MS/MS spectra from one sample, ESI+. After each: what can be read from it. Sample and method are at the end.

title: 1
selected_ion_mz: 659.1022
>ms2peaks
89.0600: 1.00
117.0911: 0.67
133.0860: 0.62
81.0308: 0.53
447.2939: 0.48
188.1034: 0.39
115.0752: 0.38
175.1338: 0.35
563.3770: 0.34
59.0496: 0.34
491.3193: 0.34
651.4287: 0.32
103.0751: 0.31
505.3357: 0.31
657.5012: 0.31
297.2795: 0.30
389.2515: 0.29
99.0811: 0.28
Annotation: Fragments with one fitting formula: 133.0860 C6H13O3+, 117.0911 C6H13O2+, 99.0811 C6H11O+, 89.0600 C4H9O2+, 59.0496 C3H7O+. Tentative formulas, best first: C33H23O15+ (44% of fragment height). It comes off at 2309 s.

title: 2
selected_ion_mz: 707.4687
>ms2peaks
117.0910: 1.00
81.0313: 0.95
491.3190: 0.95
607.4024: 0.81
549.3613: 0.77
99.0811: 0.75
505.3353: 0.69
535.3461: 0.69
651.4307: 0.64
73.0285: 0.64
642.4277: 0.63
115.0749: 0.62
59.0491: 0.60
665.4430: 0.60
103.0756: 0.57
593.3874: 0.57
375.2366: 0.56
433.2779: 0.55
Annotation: Fragments with one fitting formula: 117.0910 C6H13O2+, 103.0756 C5H11O2+, 99.0811 C6H11O+, 73.0285 C3H5O2+, 59.0491 C3H7O+. It comes off at 2314 s.

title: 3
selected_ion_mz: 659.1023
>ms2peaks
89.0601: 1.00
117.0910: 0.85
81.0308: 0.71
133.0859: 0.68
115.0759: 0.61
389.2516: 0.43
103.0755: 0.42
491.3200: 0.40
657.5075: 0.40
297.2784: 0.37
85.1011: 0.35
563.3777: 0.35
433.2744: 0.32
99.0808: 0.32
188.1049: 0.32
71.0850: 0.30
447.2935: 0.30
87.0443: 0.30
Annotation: Fragments with one fitting formula: 133.0859 C6H13O3+, 117.0910 C6H13O2+, 115.0759 C6H11O2+, 103.0755 C5H11O2+, 99.0808 C6H11O+, 89.0601 C4H9O2+, 87.0443 C4H7O2+, 85.1011 C6H13+. It comes off at 2315 s.

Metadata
Sample origin: Streptomyces
Instrument: maXis
Preparation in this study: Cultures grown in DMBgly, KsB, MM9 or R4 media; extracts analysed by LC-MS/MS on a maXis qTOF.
Sample: medium: R4; strain: DH12
Title: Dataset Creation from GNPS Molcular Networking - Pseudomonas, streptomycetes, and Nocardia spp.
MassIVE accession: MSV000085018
